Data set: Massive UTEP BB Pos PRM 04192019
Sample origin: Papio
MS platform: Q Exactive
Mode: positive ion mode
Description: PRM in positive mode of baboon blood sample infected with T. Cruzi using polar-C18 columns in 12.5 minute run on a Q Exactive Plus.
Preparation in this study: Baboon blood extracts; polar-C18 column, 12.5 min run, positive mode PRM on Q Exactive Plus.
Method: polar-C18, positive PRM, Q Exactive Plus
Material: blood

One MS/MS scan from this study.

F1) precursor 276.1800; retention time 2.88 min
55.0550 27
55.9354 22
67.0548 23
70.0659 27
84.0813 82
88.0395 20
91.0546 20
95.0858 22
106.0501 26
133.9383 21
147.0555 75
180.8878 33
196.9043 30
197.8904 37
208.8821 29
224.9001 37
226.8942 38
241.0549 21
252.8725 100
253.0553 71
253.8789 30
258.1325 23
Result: The ion is C13H26NO5+. This scan alone may not settle the call.
